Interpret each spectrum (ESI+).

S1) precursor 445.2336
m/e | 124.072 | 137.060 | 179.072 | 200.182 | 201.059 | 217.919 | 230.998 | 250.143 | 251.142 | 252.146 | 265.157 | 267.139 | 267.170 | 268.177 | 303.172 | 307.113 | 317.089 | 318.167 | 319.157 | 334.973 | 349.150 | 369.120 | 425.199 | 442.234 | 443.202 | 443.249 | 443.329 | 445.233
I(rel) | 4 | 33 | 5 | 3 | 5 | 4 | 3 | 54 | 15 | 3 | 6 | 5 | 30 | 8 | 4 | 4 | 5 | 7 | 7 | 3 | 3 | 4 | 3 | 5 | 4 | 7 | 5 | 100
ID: Tentative composition C24H33N2O6+. Eluted at 3.1 min.
Annotated peaks: 445.233 = C24H33N2O6+ (precursor); 318.167 = C18H24NO4+; 268.177 = C11H26NO6+; 267.170 = C14H23N2O3+; 267.139 = C18H19O2+; 251.142 = C18H19O+; 250.143 = C14H20NO3+; 179.072 = C10H11O3+; 137.060 = C8H9O2+
Candidates for C24H32N2O6 [M+H]+, with the chance of each: 39% JBIR-94, COc1cc(CCC(=O)NCCCCNC(=O)CCc2ccc(O)c(OC)c2)ccc1O; 61% something else

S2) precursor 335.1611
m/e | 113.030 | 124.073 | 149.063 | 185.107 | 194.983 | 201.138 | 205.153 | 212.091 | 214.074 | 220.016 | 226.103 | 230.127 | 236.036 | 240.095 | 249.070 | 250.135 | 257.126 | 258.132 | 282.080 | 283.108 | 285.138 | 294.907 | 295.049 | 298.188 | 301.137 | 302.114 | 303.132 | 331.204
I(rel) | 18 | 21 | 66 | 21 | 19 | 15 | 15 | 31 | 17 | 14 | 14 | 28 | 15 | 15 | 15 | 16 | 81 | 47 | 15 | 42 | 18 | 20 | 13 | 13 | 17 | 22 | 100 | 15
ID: Ion C17H23N2O5+, likely [M+H]+ of C17H22N2O5; structure open. This scan alone may not settle the call. Eluted at 3.2 min.
Annotated peaks: 303.132 = C16H19N2O4+ (CH4O lost); 283.108 = C16H15N2O3+ (CH8O2 lost); 258.132 = C12H20NO5+ (C5H3N lost); 257.126 = C15H17N2O2+ (C2H6O3 lost); 212.091 = C10H14NO4+; 201.138 = C13H17N2+; 185.107 = C12H13N2+

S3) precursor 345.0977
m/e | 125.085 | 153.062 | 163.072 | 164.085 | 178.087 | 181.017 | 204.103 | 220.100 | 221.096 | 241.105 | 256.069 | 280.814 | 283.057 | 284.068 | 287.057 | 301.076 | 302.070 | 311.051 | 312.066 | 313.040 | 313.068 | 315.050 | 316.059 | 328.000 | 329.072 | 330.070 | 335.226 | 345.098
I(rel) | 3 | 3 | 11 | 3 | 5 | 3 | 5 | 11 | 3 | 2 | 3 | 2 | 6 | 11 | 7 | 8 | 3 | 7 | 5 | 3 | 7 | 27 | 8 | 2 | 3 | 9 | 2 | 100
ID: Ion C18H17O7+, likely [M+H]+ of C18H16O7; structure open. Class: Flavonoids. Eluted at 3.6 min.
Annotated peaks: 345.098 = C18H17O7+ (precursor); 315.050 = C16H11O7+ (C2H6 lost); 313.068 = C17H13O6+ (CH4O lost); 287.057 = C15H11O6+ (C3H6O lost); 283.057 = C16H11O5+ (C2H6O2 lost); 221.096 = C16H13O+
Candidates for C18H16O7 [M+H]+, with the chance of each: 10% Cirsilineol, COc1cc(-c2cc(=O)c3c(O)c(OC)c(OC)cc3o2)ccc1O; 4% Eupatorin, COc1ccc(-c2cc(=O)c3c(O)c(OC)c(OC)cc3o2)cc1O; 3% COc1cc2oc(-c3c(O)cccc3OC)cc(=O)c2c(O)c1OC; 83% something else

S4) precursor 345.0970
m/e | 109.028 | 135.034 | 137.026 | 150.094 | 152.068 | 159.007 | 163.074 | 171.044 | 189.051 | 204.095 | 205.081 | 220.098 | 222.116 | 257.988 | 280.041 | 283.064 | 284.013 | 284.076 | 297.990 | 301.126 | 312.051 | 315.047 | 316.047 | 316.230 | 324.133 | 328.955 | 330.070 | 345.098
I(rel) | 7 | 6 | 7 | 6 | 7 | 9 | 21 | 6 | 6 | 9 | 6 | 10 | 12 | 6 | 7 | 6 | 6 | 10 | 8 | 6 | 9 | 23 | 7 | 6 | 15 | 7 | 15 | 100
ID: Ion formula C18H17O7+; adduct and structure open. This scan alone may not settle the call. Eluted at 3.6 min.

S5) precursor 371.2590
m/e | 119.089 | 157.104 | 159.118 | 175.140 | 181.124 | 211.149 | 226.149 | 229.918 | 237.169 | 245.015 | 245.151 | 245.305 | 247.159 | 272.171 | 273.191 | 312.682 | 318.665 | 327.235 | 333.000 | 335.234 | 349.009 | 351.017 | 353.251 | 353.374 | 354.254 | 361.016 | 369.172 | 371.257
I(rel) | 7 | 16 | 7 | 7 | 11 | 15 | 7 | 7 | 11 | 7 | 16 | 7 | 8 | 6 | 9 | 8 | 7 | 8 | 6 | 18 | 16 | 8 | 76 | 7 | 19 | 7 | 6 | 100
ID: Tentative composition C24H35O3+. Eluted at 3.6 min.
Annotated peaks: 371.257 = C24H35O3+ (precursor); 353.251 = C24H33O2+ (H2O lost); 335.234 = C24H31O+ (2 H2O lost); 327.235 = C22H31O2+ (C2H4O lost); 245.151 = C16H21O2+; 211.149 = C16H19+; 181.124 = C11H17O2+; 159.118 = C12H15+

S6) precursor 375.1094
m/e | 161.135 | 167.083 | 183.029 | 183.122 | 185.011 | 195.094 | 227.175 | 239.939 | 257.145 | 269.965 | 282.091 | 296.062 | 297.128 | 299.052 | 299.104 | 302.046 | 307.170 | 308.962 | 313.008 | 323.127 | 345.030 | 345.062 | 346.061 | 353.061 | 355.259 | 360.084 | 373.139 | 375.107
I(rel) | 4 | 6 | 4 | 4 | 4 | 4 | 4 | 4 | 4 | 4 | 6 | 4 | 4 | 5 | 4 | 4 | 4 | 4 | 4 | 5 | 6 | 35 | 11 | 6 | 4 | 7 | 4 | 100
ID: Tentative composition C19H19O8+. This scan alone may not settle the call. Eluted at 3.7 min.

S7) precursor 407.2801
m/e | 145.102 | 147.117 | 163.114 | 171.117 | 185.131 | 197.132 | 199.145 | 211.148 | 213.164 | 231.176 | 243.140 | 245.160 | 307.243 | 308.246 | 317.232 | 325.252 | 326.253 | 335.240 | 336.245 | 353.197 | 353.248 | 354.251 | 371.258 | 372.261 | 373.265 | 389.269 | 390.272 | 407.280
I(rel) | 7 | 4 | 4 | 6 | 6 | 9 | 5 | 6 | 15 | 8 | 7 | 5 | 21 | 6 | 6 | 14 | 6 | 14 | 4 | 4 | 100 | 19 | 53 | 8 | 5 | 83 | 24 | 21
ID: Tentatively 3-alpha-7-beta-12-keto, CC(CCC(=O)O)C1CCC2C3C(O)CC4CC(O)CCC4(C)C3CC(=O)C12C (C24H38O5, [M+H]+). Class: Steroids and steroid derivatives. Eluted at 3.8 min.
Annotated peaks: 407.280 = C24H39O5+ (precursor); 389.269 = C24H37O4+ (H2O lost); 371.258 = C24H35O3+ (2 H2O lost); 353.248 = C24H33O2+ (3 H2O lost); 335.240 = C24H31O+ (H8O4 lost); 325.252 = C23H33O+ (CH6O4 lost); 317.232 = C17H33O5+ (C7H6 lost); 307.243 = C23H31+; 231.176 = C16H23O+; 213.164 = C16H21+; 211.148 = C16H19+; 197.132 = C15H17+; 185.131 = C14H17+; 171.117 = C13H15+; 145.102 = C11H13+
Candidates for C24H38O5 [M+H]+, with the chance of each: 56% 3-alpha-7-beta-12-keto, CC(CCC(=O)O)C1CCC2C3C(O)CC4CC(O)CCC4(C)C3CC(=O)C12C; 5% 3alpha,12beta-Dihydroxy-11-oxo-5beta-cholan-24-oic Acid, CC(CCC(=O)O)C1CCC2C3CCC4CC(O)CCC4(C)C3C(=O)C(O)C12C; 4% CC(CCC(=O)O)C1CC(=O)C2C3CCC4CC(O)CCC4(C)C3CC(O)C12C; 35% something else

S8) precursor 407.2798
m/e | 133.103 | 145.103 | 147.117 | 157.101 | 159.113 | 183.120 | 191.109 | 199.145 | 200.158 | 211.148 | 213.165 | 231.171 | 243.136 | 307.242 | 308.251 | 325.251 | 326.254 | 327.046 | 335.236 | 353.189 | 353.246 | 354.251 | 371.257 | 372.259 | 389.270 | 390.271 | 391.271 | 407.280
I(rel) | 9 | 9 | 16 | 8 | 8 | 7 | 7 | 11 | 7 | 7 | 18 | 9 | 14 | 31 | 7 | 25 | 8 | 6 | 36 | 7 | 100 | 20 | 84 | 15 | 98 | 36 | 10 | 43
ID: Tentatively 3-alpha-7-beta-12-keto, CC(CCC(=O)O)C1CCC2C3C(O)CC4CC(O)CCC4(C)C3CC(=O)C12C (C24H38O5, [M+H]+). Class: Steroids and steroid derivatives. Eluted at 3.8 min.
Annotated peaks: 407.280 = C24H39O5+ (precursor); 389.270 = C24H37O4+ (H2O lost); 371.257 = C24H35O3+ (2 H2O lost); 353.246 = C24H33O2+ (3 H2O lost); 335.236 = C24H31O+ (H8O4 lost); 325.251 = C23H33O+ (CH6O4 lost); 307.242 = C23H31+; 213.165 = C16H21+; 211.148 = C16H19+; 157.101 = C12H13+; 147.117 = C11H15+; 133.103 = C10H13+
Candidates for C24H38O5 [M+H]+, with the chance of each: 55% 3-alpha-7-beta-12-keto, CC(CCC(=O)O)C1CCC2C3C(O)CC4CC(O)CCC4(C)C3CC(=O)C12C; 5% 3alpha,12beta-Dihydroxy-11-oxo-5beta-cholan-24-oic Acid, CC(CCC(=O)O)C1CCC2C3CCC4CC(O)CCC4(C)C3C(=O)C(O)C12C; 4% CC(CCC(=O)O)C1CC(=O)C2C3CCC4CC(O)CCC4(C)C3CC(O)C12C; 36% something else

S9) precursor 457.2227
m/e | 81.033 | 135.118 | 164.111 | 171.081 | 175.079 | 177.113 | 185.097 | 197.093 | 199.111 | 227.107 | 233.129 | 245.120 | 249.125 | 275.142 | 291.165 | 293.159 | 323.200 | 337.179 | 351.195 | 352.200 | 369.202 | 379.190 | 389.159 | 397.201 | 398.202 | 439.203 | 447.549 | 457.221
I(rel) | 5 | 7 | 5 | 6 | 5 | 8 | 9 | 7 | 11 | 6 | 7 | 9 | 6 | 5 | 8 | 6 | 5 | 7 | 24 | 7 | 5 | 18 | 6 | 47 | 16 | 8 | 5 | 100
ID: Tentative composition C26H33O7+. Eluted at 3.8 min.
Annotated peaks: 457.221 = C26H33O7+ (precursor); 397.201 = C24H29O5+ (C2H4O2 lost); 389.159 = C21H25O7+ (C5H8 lost); 379.190 = C24H27O4+ (C2H6O3 lost); 369.202 = C23H29O4+ (C3H4O3 lost); 351.195 = C23H27O3+; 337.179 = C22H25O3+; 323.200 = C22H27O2+; 293.159 = C13H25O7+; 275.142 = C20H19O+; 249.125 = C18H17O+; 245.120 = C15H17O3+; 227.107 = C15H15O2+; 199.111 = C14H15O+; 185.097 = C13H13O+; 171.081 = C12H11O+; 135.118 = C10H15+; 81.033 = C5H5O+
Candidates for C26H32O7 [M+H]+, with the chance of each: 44% Berkeleydione, C=C1C2(C)CC3C(C)=C4CC(=O)OC(C)(C)C4=CCC3(C)C1(C(=O)OC)C(=O)C(C)(O)C2=O; 56% something else

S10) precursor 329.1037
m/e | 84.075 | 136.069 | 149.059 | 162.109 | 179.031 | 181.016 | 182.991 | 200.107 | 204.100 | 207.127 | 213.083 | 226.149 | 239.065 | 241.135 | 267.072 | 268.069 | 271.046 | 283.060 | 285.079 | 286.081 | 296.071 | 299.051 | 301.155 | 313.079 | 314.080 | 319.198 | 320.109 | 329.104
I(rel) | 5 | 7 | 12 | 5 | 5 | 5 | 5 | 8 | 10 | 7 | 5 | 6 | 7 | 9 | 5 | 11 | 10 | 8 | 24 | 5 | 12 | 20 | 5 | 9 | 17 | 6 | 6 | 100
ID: Tentative composition C18H17O6+. This scan alone may not settle the call. Eluted at 3.9 min.

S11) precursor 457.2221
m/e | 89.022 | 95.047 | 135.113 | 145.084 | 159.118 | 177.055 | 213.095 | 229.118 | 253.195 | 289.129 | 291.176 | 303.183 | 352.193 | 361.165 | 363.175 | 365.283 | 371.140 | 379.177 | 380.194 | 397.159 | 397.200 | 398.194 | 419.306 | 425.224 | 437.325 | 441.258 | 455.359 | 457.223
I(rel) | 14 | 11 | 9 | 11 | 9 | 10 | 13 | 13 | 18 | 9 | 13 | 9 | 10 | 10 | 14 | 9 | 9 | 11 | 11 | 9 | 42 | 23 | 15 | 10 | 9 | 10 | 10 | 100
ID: Tentative composition C26H33O7+. This scan alone may not settle the call. Eluted at 3.9 min.

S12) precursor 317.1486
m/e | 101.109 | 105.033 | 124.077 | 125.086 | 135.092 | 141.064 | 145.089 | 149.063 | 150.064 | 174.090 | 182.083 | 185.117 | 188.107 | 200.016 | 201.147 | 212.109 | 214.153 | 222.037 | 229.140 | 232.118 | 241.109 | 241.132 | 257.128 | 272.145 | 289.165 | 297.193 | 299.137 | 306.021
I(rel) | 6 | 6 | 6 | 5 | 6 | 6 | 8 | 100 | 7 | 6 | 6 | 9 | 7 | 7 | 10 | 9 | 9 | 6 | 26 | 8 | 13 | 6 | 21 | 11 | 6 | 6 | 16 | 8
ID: Tentative composition C17H21N2O4+. This scan alone may not settle the call. Much of the strong signal is not assigned to this ion. Eluted at 3.9 min.

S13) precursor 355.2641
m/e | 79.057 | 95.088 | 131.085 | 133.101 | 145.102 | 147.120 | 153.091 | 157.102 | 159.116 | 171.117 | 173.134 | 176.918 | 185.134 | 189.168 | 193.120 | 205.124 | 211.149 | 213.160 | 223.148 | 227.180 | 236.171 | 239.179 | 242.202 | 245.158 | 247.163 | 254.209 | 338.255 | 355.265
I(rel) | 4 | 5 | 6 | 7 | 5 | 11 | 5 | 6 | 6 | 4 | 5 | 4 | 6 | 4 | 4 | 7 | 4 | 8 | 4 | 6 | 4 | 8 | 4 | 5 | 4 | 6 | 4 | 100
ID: Tentative composition C24H35O2+. Eluted at 3.9 min.

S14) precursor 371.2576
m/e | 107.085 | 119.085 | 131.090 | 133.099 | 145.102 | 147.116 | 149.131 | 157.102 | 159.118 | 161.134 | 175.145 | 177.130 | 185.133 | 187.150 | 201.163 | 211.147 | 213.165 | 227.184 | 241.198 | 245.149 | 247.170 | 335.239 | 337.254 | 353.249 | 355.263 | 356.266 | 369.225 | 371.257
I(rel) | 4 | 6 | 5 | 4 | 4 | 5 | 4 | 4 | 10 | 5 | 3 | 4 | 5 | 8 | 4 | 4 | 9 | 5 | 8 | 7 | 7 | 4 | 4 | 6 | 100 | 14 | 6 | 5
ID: Ion C24H35O3+, likely [M+H-2H2O]+ of C24H38O5; structure open. Eluted at 3.9 min.

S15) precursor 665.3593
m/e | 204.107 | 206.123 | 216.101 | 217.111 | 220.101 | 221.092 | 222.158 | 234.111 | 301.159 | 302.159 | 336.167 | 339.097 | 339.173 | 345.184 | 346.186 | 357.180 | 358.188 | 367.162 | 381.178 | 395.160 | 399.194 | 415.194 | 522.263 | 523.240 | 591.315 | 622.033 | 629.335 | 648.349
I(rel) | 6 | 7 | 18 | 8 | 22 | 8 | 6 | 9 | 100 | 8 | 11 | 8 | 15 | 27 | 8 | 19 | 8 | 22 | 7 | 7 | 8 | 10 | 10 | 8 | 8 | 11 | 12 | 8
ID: Likely Fenebrutinib, CC1CN(C2COC2)CCN1c1ccc(Nc2cc(-c3ccnc(N4CCn5c(cc6c5CC(C)(C)C6)C4=O)c3CO)cn(C)c2=O)nc1 or a close isomer (C37H44N8O4, [M+H]+). This scan alone may not settle the call. Eluted at 4.0 min.
Annotated peaks: 629.335 = C37H41N8O2+ (2 H2O lost); 591.315 = C34H39N8O2+ (C3H6O2 lost); 336.167 = C15H22N5O4+
Candidates for C37H44N8O4 [M+H]+, with the chance of each: 40% Fenebrutinib, CC1CN(C2COC2)CCN1c1ccc(Nc2cc(-c3ccnc(N4CCn5c(cc6c5CC(C)(C)C6)C4=O)c3CO)cn(C)c2=O)nc1; 60% something else

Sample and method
Organism: Homo sapiens
MS platform: impact
Preparation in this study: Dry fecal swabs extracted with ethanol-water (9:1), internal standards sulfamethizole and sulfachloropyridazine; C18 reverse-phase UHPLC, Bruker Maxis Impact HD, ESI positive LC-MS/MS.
Extract: ethanol-water (9:1)
Method: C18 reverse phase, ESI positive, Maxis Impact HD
Time: day 6
Material: feces
Clinical group: healthy
Project: Malawi Legume Study
Keywords: Stool, metabolomics
